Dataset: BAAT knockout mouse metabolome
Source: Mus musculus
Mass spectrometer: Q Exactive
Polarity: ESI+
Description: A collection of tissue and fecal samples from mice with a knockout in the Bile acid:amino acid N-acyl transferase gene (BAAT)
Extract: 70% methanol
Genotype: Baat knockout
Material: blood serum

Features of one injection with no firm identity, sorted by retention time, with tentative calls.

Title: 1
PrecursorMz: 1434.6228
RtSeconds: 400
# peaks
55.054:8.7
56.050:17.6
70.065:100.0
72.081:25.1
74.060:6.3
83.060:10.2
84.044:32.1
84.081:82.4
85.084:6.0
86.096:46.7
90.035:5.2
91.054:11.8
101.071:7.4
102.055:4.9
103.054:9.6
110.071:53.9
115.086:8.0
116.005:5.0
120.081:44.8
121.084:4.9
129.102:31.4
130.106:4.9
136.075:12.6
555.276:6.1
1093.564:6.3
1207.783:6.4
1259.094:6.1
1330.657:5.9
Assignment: Small ions: 136.075 C8H10NO+, 129.102 C6H13N2O+, 120.081 C8H10N+, 115.086 C5H11N2O+, 110.071 C5H8N3+, 103.054 C8H7+, 101.071 C4H9N2O+, 91.054 C7H7+, 86.096 C5H12N+, 84.081 C5H10N+, 84.044 C4H6NO+, 83.060 C4H7N2+, 74.060 C3H8NO+, 72.081 C4H10N+, 70.065 C4H8N+, 56.050 C3H6N+, 55.054 C4H7+.

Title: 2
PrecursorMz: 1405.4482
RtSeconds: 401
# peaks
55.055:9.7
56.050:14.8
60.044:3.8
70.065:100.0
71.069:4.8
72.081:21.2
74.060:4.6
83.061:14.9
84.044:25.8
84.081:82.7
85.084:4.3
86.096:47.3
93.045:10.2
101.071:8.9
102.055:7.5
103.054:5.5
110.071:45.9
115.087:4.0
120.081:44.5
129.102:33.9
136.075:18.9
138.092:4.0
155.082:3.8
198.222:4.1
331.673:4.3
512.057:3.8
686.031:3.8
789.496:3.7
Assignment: Small ions: 136.075 C8H10NO+, 129.102 C6H13N2O+, 120.081 C8H10N+, 110.071 C5H8N3+, 103.054 C8H7+, 102.055 C4H8NO2+, 101.071 C4H9N2O+, 93.045 C5H5N2+, 86.096 C5H12N+, 84.081 C5H10N+, 84.044 C4H6NO+, 83.061 C4H7N2+, 72.081 C4H10N+, 70.065 C4H8N+, 56.050 C3H6N+, 55.055 C4H7+.

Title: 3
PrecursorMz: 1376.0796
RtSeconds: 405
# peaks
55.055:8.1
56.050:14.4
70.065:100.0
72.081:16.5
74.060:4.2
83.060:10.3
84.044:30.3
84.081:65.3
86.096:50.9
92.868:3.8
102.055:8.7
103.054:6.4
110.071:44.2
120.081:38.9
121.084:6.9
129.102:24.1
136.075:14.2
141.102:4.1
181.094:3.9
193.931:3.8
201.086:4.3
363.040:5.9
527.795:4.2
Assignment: Small ions: 136.075 C8H10NO+, 129.102 C6H13N2O+, 120.081 C8H10N+, 110.071 C5H8N3+, 103.054 C8H7+, 102.055 C4H8NO2+, 86.096 C5H12N+, 84.081 C5H10N+, 84.044 C4H6NO+, 83.060 C4H7N2+, 72.081 C4H10N+, 70.065 C4H8N+, 56.050 C3H6N+, 55.055 C4H7+.

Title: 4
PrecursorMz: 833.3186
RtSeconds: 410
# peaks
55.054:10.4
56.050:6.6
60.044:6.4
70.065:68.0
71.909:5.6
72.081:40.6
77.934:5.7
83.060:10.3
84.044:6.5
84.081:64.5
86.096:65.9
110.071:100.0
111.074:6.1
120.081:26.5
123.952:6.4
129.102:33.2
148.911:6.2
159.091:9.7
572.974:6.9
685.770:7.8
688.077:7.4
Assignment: Small ions: 159.091 C10H11N2+, 129.102 C6H13N2O+, 120.081 C8H10N+, 110.071 C5H8N3+, 86.096 C5H12N+, 84.081 C5H10N+, 84.044 C4H6NO+, 83.060 C4H7N2+, 72.081 C4H10N+, 70.065 C4H8N+, 60.044 C2H6NO+, 56.050 C3H6N+, 55.054 C4H7+.

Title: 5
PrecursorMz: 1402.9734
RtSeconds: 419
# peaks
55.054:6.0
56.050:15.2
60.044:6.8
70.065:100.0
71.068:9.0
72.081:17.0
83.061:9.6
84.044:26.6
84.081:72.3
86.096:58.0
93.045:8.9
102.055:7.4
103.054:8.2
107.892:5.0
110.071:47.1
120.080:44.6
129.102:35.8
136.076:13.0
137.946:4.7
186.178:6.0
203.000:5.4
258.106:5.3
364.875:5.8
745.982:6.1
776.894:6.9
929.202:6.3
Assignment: Small ions: 136.076 C8H10NO+, 129.102 C6H13N2O+, 120.080 C8H10N+, 110.071 C5H8N3+, 103.054 C8H7+, 102.055 C4H8NO2+, 93.045 C5H5N2+, 86.096 C5H12N+, 84.081 C5H10N+, 84.044 C4H6NO+, 83.061 C4H7N2+, 72.081 C4H10N+, 70.065 C4H8N+, 60.044 C2H6NO+, 56.050 C3H6N+, 55.054 C4H7+.

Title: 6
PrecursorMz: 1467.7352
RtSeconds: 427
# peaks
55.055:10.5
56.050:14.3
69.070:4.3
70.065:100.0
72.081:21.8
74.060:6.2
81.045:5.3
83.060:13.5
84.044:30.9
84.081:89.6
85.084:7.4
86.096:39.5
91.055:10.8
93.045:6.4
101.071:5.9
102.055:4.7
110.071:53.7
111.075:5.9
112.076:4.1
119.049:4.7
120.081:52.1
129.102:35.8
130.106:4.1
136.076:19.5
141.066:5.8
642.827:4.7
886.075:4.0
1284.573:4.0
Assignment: Small ions: 136.076 C8H10NO+, 129.102 C6H13N2O+, 120.081 C8H10N+, 110.071 C5H8N3+, 101.071 C4H9N2O+, 93.045 C5H5N2+, 91.055 C7H7+, 86.096 C5H12N+, 84.081 C5H10N+, 84.044 C4H6NO+, 83.060 C4H7N2+, 81.045 C4H5N2+, 74.060 C3H8NO+, 72.081 C4H10N+, 70.065 C4H8N+, 56.050 C3H6N+, 55.055 C4H7+.

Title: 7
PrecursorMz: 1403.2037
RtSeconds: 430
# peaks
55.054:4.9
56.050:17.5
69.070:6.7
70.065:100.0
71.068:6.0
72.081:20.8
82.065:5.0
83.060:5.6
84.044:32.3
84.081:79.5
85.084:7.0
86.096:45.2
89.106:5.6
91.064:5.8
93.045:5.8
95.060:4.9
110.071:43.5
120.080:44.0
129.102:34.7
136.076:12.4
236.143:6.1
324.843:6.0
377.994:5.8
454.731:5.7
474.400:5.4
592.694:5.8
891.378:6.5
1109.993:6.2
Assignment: Small ions: 136.076 C8H10NO+, 129.102 C6H13N2O+, 120.080 C8H10N+, 110.071 C5H8N3+, 93.045 C5H5N2+, 86.096 C5H12N+, 84.081 C5H10N+, 84.044 C4H6NO+, 83.060 C4H7N2+, 82.065 C5H8N+, 72.081 C4H10N+, 70.065 C4H8N+, 69.070 C5H9+, 56.050 C3H6N+.

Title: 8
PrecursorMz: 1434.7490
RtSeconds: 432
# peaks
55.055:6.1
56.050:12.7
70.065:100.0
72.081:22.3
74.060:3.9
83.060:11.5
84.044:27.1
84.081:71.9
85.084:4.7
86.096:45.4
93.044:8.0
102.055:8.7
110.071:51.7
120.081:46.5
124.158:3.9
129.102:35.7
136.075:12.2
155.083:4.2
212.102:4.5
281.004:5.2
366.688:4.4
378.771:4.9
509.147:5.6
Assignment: Small ions: 136.075 C8H10NO+, 129.102 C6H13N2O+, 120.081 C8H10N+, 110.071 C5H8N3+, 102.055 C4H8NO2+, 93.044 C5H5N2+, 86.096 C5H12N+, 84.081 C5H10N+, 84.044 C4H6NO+, 83.060 C4H7N2+, 72.081 C4H10N+, 70.065 C4H8N+, 56.050 C3H6N+, 55.055 C4H7+.

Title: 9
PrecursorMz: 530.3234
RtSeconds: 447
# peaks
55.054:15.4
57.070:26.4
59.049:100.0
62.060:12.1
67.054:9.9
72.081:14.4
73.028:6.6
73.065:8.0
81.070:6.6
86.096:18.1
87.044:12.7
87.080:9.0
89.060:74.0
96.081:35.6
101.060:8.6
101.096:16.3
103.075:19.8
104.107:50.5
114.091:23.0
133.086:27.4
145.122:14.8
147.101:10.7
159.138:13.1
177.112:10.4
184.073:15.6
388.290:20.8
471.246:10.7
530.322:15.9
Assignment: Formula candidates: C27H49NO7P+ 0.75. If right, neutral C27H48NO7P, [M+H]+. Under C27H49NO7P+: fragments: 184.073 C5H15NO4P+, 159.138 C9H19O2+, 147.101 C7H15O3+, 145.122 C8H17O2+, 114.091 C6H12NO+, 104.107 C5H14NO+, 103.075 C5H11O2+, 101.096 C6H13O+, 101.060 C5H9O2+, 96.081 C6H10N+, 87.080 C5H11O+, 87.044 C4H7O2+, 86.096 C5H12N+, 81.070 C6H9+, 73.065 C4H9O+, 73.028 C3H5O2+, 72.081 C4H10N+, 67.054 C5H7+, 62.060 C2H8NO+, 59.049 C3H7O+, 57.070 C4H9+, 55.054 C4H7+.

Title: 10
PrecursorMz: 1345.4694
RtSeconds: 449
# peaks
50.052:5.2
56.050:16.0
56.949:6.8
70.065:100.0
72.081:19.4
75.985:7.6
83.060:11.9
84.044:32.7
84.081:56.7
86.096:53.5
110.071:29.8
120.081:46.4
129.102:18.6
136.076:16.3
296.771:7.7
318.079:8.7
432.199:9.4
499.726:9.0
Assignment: Small ions: 136.076 C8H10NO+, 129.102 C6H13N2O+, 120.081 C8H10N+, 110.071 C5H8N3+, 86.096 C5H12N+, 84.081 C5H10N+, 84.044 C4H6NO+, 83.060 C4H7N2+, 72.081 C4H10N+, 70.065 C4H8N+, 56.050 C3H6N+.

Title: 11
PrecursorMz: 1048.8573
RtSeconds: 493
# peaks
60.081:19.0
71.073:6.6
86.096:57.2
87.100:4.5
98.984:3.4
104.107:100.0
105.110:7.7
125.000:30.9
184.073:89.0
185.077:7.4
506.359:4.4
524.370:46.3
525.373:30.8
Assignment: Small ions: 104.107 C5H14NO+, 86.096 C5H12N+, 60.081 C3H10N+.
